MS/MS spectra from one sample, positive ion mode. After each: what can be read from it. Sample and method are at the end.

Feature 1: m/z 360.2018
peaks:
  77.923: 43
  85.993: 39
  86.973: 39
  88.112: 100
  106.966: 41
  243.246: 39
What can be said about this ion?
Tentative composition C17H30NO7+. This ion alone may not settle the call. Some main peaks are unassigned, so the spectrum may be mixed. The spectrum may be mixed. tR 409 s. CE 30.

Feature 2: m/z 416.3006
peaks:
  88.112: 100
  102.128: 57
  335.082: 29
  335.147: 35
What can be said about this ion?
Tentative composition C22H42NO6+. This scan alone may not settle the call. Estimated probability 0.84. The spectrum may be mixed. tR 410 s. CE 30.

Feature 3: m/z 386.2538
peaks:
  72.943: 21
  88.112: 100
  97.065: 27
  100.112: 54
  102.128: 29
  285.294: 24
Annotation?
Tentative composition C20H36NO6+. This scan alone may not settle the call. Estimated probability 0.88. The spectrum may be mixed. tR 409 s. CE 30.

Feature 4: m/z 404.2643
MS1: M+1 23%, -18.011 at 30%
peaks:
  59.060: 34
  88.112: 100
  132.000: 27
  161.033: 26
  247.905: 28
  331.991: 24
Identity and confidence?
Tentative composition C20H38NO7+. This scan alone may not settle the call. Estimated probability 0.89. tR 412 s. CE 30.

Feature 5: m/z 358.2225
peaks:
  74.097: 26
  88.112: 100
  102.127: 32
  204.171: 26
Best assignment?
Tentative composition C18H32NO6+. This scan alone may not settle the call. Estimated probability 0.84. The spectrum may be mixed. tR 411 s. CE 30.

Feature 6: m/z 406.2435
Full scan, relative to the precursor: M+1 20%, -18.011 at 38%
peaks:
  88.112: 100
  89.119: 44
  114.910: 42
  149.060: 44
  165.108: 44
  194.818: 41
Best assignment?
Tentative composition C19H36NO8+. This scan alone may not settle the call. Some main peaks are unassigned, so the spectrum may be mixed. tR 410 s. CE 30.

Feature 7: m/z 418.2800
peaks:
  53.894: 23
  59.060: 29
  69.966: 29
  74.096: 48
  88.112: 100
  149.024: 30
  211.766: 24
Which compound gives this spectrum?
Tentative composition C21H40NO7+. This scan alone may not settle the call. Estimated probability 0.89. The spectrum may be mixed. tR 411 s. CE 30.

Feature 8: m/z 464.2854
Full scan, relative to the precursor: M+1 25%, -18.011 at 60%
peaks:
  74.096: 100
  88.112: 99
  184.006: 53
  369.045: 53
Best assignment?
Tentative composition C22H42NO9+. This ion alone may not settle the call. Estimated probability 0.89. tR 411 s. CE 30.

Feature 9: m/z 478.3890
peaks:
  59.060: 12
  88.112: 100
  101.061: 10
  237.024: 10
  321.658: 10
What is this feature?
Tentative composition C29H52NO4+. Likely class: Steroids and steroid derivatives. Estimated probability 0.81. The spectrum may be mixed. tR 411 s. CE 30.

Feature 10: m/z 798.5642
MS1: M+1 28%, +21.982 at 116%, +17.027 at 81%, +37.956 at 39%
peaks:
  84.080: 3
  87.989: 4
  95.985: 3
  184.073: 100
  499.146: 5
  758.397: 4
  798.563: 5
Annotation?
Likely formula C44H80NO9P ([M+H]+, ion C44H81NO9P+). Estimated probability 0.75. tR 411 s. CE 30.

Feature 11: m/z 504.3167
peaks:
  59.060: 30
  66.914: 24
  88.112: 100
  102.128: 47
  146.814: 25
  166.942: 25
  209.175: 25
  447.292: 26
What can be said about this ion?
Fragments with one fitting formula: 102.128 C6H16N+, 88.112 C5H14N+, 59.060 C2H7N2+. No formula scored well. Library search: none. The spectrum may be mixed. tR 411 s. CE 30.

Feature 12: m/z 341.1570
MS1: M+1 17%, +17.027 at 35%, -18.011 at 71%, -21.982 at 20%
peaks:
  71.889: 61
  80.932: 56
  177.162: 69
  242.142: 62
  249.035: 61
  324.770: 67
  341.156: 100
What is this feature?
Tentative composition C15H26NaO7+. This ion alone may not settle the call. Some main peaks are unassigned, so the spectrum may be mixed. tR 410 s. CE 30.

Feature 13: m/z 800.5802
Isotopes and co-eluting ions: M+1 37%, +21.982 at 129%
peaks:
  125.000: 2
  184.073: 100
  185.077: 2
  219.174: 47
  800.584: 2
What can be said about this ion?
Fragment formulas: 219.174 C15H23O+, 184.073 C5H15NO4P+. Likely the lipid PC 36:3;O (C44H82NO9P, [M+H]+). Estimated probability 0.82. tR 411 s. CE 30.

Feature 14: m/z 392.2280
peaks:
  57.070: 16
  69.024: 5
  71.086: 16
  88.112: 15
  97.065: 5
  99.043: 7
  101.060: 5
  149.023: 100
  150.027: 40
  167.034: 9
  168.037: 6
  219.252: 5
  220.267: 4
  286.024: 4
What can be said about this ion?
Tentative composition C18H34NO8+. This spectrum alone may not be enough to confirm it. Estimated probability 0.73. The spectrum may be mixed. tR 410 s. CE 30.

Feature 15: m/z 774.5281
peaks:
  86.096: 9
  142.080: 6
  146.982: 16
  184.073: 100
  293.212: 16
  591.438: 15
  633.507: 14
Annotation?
Fragments with one fitting formula: 86.096 C5H12N+. No formula scored well. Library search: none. The spectrum may be mixed. tR 410 s. CE 30.

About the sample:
Organism or sample type: Caenorhabditis elegans
MS platform: Thermo Orbitrap ID-X Tribrid
Material: whole worms (day 1 adults)
Time: day 1 adult
Medium: NGM plates with OP50, 51 mM NaCl
Method: positive mode lipidomics, C18
Genotype: osm-8(dr170) mutant
Sample: sample source: C.Elegans tissue
Project: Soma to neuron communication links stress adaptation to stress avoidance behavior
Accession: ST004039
